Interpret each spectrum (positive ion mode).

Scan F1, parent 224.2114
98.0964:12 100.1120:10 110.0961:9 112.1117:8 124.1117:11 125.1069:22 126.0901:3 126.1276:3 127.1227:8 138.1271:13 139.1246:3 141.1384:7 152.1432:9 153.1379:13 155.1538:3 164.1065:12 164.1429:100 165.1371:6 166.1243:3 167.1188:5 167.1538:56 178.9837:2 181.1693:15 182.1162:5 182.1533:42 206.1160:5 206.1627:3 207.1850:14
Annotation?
Ion C13H26N3+, likely [M+H]+ of C13H25N3; structure open. It comes off at 4678 s.
Structure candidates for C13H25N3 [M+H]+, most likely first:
- CC(C)C1N2CC3(C)CN1CC(C)(C2)C3N, p=11%
- not listed, p=89%
Peak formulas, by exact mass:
- 98.0964: C6H12N+
- 100.1120: C6H14N+
- 110.0961: C7H12N+
- 112.1117: C7H14N+
- 124.1117: C8H14N+
- 125.1069: C7H13N2+
- 127.1227: C7H15N2+
- 138.1271: C9H16N+
- 141.1384: C8H17N2+
- 152.1432: C10H18N+
- 153.1379: C9H17N2+
- 164.1429: C11H18N+
- 165.1371: C10H17N2+
- 167.1538: C10H19N2+
- 181.1693: C11H21N2+
- 207.1850: C13H23N2+

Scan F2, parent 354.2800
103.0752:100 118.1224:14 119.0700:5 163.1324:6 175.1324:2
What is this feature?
Fragments with one fitting formula: 163.1324 C8H19O3+, 118.1224 C6H16NO+. It comes off at 4696 s.

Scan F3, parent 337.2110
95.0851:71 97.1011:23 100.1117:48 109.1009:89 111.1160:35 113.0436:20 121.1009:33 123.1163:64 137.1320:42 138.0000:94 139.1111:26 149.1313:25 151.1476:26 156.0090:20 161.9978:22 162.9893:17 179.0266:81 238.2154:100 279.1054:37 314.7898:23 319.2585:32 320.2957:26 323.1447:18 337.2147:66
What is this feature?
Ion formula probably C18H29N2O4+. A better scan would help confirm this. It comes off at 4672 s.
Peak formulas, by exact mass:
- 95.0851: C7H11+
- 97.1011: C7H13+
- 100.1117: C6H14N+
- 109.1009: C8H13+
- 111.1160: C8H15+
- 121.1009: C9H13+
- 123.1163: C9H15+
- 137.1320: C10H17+
- 139.1111: C9H15O+
- 149.1313: C11H17+
- 151.1476: C11H19+
- 238.2154: C15H28NO+
- 337.2147: C18H29N2O4+ precursor

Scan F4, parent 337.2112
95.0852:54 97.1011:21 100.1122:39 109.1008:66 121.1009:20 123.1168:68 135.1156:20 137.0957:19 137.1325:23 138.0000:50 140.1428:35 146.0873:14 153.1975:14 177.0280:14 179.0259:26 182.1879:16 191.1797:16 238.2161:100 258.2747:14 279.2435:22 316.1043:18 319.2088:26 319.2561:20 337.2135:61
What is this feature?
Candidate ion formulas, none certain: C18H29N2O4+, score 0.18. Fragments with one fitting formula: 140.1428 C9H18N+, 137.1325 C10H17+, 123.1168 C9H15+, 121.1009 C9H13+, 109.1008 C8H13+, 100.1122 C6H14N+, 97.1011 C7H13+, 95.0852 C7H11+. It comes off at 4607 s.

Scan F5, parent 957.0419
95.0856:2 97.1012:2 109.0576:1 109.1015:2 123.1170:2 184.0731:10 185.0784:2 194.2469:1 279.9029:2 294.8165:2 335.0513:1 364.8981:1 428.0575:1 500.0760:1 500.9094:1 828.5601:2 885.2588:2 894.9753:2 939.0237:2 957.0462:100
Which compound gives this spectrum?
Fragments with one fitting formula: 123.1170 C9H15+, 109.1015 C8H13+, 97.1012 C7H13+, 95.0856 C7H11+. It comes off at 4591 s.

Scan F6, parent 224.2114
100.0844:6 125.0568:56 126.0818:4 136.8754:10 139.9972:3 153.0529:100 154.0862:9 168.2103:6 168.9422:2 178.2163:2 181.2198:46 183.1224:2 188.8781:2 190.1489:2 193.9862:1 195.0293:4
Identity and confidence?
Composition C13H26N3+; not identified further. A better scan would help confirm this. Much of the strong signal is not assigned to this ion. It comes off at 4609 s.

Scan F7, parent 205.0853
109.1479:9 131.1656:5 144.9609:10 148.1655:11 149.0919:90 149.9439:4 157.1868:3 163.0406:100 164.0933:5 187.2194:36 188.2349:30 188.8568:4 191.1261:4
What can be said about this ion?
Ion formula probably C12H13O3+. A better scan would help confirm this. Much of the strong signal is not assigned to this ion. It comes off at 4631 s.

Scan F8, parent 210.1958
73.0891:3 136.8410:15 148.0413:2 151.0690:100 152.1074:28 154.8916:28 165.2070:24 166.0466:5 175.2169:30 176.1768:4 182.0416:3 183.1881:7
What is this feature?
Composition C12H24N3+; not identified further. A better scan would help confirm this. Much of the strong signal is not assigned to this ion. It comes off at 4667 s.

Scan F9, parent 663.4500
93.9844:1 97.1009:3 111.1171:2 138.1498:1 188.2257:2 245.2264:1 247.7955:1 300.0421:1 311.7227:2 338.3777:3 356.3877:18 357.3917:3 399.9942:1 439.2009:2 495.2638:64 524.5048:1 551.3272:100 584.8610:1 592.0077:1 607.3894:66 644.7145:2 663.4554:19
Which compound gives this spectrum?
[M+H]+ of C42H63O4P; best candidate, uncertain: Tris(2,4-di-tert-butylphenyl)phosphate, CC(C)(C)c1ccc(OP(=O)(Oc2ccc(C(C)(C)C)cc2C(C)(C)C)Oc2ccc(C(C)(C)C)cc2C(C)(C)C)c(C(C)(C)C)c1. It comes off at 4652 s.
Structure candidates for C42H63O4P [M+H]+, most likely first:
- Tris(2,4-di-tert-butylphenyl)phosphate, CC(C)(C)c1ccc(OP(=O)(Oc2ccc(C(C)(C)C)cc2C(C)(C)C)Oc2ccc(C(C)(C)C)cc2C(C)(C)C)c(C(C)(C)C)c1, p=65%
- not listed, p=35%
Peak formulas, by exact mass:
- 495.2638: C30H40O4P+
- 551.3272: C34H48O4P+
- 607.3894: C38H56O4P+
- 663.4554: C42H64O4P+ precursor

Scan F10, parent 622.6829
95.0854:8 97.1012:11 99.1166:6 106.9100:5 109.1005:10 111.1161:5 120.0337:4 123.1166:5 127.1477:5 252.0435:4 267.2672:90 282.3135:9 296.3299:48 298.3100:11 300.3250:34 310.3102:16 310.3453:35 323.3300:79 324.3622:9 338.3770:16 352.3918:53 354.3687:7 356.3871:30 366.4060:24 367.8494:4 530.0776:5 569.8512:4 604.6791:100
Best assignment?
Fragments with one fitting formula: 127.1477 C9H19+, 111.1161 C8H15+, 109.1005 C8H13+, 99.1166 C7H15+, 97.1012 C7H13+, 95.0854 C7H11+. It comes off at 4687 s.

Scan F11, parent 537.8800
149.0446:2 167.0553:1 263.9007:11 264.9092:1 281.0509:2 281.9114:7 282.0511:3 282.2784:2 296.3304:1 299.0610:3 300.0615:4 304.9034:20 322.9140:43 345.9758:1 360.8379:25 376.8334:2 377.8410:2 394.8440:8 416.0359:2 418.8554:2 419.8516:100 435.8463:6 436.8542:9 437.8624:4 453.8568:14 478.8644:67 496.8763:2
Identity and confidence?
Likely inorganic or metal-containing ion. It comes off at 4653 s.

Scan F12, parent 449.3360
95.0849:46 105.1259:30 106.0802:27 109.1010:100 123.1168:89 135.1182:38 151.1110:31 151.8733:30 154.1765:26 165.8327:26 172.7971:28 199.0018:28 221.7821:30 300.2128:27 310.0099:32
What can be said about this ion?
Ion formula probably C26H45N2O4+. It comes off at 4633 s.

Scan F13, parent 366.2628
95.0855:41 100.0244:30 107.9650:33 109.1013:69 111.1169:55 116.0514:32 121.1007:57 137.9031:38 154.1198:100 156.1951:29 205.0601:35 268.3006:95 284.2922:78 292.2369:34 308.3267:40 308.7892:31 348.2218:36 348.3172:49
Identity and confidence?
Ion formula probably C21H36NO4+. A better scan would help confirm this. It comes off at 4651 s.

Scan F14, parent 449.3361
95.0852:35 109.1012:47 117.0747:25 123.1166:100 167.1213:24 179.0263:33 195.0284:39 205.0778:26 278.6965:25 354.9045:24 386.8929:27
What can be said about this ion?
Ion formula probably C26H45N2O4+. A better scan would help confirm this. It comes off at 4695 s.

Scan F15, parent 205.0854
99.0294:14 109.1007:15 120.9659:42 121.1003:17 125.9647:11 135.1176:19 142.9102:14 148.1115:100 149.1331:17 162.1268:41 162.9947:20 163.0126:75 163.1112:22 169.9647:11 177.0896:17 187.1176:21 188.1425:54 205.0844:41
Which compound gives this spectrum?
Ion formula probably C12H13O3+. A better scan would help confirm this. It comes off at 4693 s.

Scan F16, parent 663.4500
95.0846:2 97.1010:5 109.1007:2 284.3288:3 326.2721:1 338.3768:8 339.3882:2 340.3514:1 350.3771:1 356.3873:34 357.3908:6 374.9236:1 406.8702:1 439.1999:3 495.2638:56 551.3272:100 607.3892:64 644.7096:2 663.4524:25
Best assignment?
[M+H]+ of C42H63O4P; best candidate, uncertain: Tris(2,4-di-tert-butylphenyl)phosphate, CC(C)(C)c1ccc(OP(=O)(Oc2ccc(C(C)(C)C)cc2C(C)(C)C)Oc2ccc(C(C)(C)C)cc2C(C)(C)C)c(C(C)(C)C)c1. It comes off at 4595 s.
Structure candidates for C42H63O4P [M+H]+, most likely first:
- Tris(2,4-di-tert-butylphenyl)phosphate, CC(C)(C)c1ccc(OP(=O)(Oc2ccc(C(C)(C)C)cc2C(C)(C)C)Oc2ccc(C(C)(C)C)cc2C(C)(C)C)c(C(C)(C)C)c1, p=65%
- not listed, p=35%
Peak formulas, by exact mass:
- 97.1010: C7H13+
- 495.2638: C30H40O4P+
- 551.3272: C34H48O4P+
- 607.3892: C38H56O4P+
- 663.4524: C42H64O4P+ precursor

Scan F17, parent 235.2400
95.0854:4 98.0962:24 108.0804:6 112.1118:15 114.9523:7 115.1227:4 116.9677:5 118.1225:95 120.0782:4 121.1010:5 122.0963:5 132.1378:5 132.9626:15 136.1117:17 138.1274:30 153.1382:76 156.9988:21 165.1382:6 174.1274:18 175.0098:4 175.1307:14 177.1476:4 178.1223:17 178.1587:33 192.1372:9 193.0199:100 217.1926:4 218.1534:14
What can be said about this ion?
The ion at 118.1225 would be the monomer if this is a proton-bound dimer. Fragments with one fitting formula: 121.1010 C9H13+. It comes off at 4701 s.

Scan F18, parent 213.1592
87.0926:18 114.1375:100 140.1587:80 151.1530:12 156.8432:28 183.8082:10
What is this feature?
Composition C11H21N2O2+; not identified further. A better scan would help confirm this. Much of the strong signal is not assigned to this ion. It comes off at 4632 s.

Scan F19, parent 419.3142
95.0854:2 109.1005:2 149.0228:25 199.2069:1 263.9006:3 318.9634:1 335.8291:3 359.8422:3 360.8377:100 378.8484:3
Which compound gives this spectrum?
Ion C26H43O4+, likely [M+H]+ of C26H42O4; structure open. Much of the strong signal is not assigned to this ion. It comes off at 4689 s.

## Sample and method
Species: Homo sapiens
MS platform: LTQ Orbitrap Velos
Method: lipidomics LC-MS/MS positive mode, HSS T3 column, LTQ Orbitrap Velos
Treatment: icMERS-CoV infection
Material: primary human airway epithelial cells
Time: 12 h
Study: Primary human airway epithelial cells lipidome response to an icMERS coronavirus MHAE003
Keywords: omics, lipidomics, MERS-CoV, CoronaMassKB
